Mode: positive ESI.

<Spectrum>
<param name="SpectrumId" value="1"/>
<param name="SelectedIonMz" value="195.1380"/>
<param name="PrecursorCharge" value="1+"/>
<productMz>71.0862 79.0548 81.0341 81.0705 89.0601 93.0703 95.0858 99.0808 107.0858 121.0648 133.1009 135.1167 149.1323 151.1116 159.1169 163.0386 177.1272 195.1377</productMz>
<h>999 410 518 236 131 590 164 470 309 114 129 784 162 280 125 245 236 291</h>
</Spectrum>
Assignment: Fragments with one fitting formula: 121.0648 C8H9O+, 107.0858 C8H11+, 99.0808 C6H11O+, 95.0858 C7H11+, 93.0703 C7H9+, 89.0601 C4H9O2+, 81.0705 C6H9+, 81.0341 C5H5O+, 79.0548 C6H7+, 71.0862 C5H11+. RT 2.1 min.

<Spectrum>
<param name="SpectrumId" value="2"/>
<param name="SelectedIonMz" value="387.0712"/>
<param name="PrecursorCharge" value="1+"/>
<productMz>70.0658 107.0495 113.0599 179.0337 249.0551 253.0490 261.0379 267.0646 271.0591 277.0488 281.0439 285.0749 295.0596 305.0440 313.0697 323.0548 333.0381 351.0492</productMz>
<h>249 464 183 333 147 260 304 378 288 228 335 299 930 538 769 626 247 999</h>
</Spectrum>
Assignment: Fragments with one fitting formula: 113.0599 C6H9O2+, 107.0495 C7H7O+, 70.0658 C4H8N+. Often a marker: 70.0658 (proline immonium); isomers are possible. RT 2.2 min.

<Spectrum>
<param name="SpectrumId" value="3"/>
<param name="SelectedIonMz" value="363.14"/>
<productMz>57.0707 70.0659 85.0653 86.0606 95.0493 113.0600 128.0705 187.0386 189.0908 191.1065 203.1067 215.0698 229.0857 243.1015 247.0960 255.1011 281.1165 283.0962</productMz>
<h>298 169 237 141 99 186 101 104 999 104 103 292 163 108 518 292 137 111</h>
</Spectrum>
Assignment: Fragments with one fitting formula: 113.0600 C6H9O2+, 95.0493 C6H7O+, 86.0606 C4H8NO+, 85.0653 C5H9O+, 70.0659 C4H8N+. Often a marker: 70.0659 (proline immonium); isomers are possible. RT 2.1 min.

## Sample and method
Organism: Penicillium sp.
Acquired on: Q-Exactive Plus
Preparation in this study: Q-Exactive Plus, data-dependent MS2, positive mode.
Medium: potato dextrose broth, SPE-depleted
Method: Q-Exactive Plus, ddMS2, positive mode
Dataset: Penicillium sp SPE DepletedMedia
Tags: Penicillium
